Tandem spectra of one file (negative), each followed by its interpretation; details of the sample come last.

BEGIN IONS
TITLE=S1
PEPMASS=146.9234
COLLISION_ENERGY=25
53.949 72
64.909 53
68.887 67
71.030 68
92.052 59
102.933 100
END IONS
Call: Reads as inorganic or metal-containing ion. (p = 0.65). Elutes at 2117 s.

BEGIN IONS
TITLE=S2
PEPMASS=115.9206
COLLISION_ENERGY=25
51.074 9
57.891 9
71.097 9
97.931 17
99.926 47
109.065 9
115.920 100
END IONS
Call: Reads as inorganic or metal-containing ion. (p = 0.65). Elutes at 2122 s.

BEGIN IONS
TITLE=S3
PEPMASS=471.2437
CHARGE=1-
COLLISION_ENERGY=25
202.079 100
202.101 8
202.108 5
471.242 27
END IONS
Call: Tentatively CC(CCC(=O)O)C1CCC2C3CCC4CC(OS(=O)(=O)O)CCC4(C)C3CC(O)C12C or a related isomer (C24H40O7S, [M-H]-). (p = 0.50). Elutes at 2168 s.
Candidates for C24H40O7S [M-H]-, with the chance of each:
  Chenodeoxycholic acid sulfate, CC(CCC(=O)O)C1CCC2C3C(OS(=O)(=O)O)CC4CC(O)CCC4(C)C3CCC12C (0.08)
  deoxycholic acid 12-sulfate, CC(CCC(=O)O)C1CCC2C3CCC4CC(O)CCC4(C)C3CC(OS(=O)(=O)O)C12C (0.07)
  deoxycholic acid sulfate, CC(CCC(=O)OS(=O)(=O)O)C1CCC2C3C(O)CC4CCCCC4(C)C3CC(O)C12C (0.05)
  CC(CCC(=O)O)C1CCC2C3CCC4CC(OS(=O)(=O)O)CCC4(C)C3CC(O)C12C (0.03)
  not listed (0.77)

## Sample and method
Source: Homo sapiens
Acquired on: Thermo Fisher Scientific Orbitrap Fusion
Sample: extract: methanol; material: infant stool; clinical group: maternal vitamin D sufficient (25-D >45 ng/mL); chromatography: Reversed phase; Phenomenex Luna C18 (100 mm x 1 mm, 3-micron, 100 angstrom Pore); vitamin d status: High; sample source: Infant Stool MS Ionization
Study: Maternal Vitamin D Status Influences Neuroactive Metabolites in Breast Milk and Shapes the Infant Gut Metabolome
